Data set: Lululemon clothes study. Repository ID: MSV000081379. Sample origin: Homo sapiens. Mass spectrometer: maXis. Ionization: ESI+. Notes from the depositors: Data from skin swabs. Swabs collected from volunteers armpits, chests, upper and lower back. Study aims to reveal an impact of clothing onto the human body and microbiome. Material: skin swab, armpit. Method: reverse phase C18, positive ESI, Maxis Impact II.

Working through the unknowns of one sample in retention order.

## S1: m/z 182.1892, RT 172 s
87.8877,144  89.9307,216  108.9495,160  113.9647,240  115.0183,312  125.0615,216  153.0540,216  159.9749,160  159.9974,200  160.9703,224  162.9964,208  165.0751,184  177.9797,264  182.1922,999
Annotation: Best ion formula, uncertain: C12H24N+. A better scan would help confirm this. Some main peaks are unassigned, so the spectrum may be mixed.

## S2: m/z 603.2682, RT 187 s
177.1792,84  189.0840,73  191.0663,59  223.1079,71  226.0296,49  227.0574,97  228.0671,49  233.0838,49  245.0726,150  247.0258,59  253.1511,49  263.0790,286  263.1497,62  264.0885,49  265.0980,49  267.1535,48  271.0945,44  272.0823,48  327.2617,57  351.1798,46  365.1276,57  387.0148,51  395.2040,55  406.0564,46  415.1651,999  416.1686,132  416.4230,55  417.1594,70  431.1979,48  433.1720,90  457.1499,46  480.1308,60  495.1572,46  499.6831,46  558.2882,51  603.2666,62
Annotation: Tentative formulas, best first: C32H40N2NaO8+, score 0.10.

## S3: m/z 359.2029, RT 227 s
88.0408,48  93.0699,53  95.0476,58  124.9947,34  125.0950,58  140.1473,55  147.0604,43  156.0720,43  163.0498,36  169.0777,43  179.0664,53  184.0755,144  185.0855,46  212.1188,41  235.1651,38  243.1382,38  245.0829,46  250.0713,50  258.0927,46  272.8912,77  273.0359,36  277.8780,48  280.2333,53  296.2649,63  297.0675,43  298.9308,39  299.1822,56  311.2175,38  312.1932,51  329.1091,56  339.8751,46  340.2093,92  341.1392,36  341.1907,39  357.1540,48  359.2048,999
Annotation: Losses from the precursor: H2O to 341.1907, C2H4O2 to 299.1822. Small ions: 88.0408 C3H6NO2+.

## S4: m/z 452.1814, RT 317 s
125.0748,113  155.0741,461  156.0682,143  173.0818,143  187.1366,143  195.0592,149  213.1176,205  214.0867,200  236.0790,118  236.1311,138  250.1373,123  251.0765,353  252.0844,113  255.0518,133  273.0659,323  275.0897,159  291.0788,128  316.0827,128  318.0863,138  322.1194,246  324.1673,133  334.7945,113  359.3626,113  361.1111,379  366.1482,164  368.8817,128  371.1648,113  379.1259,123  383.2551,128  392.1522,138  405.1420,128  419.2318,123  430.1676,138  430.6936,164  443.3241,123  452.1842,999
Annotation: Tentative formulas, best first: C24H26N3O6+, score 0.14.
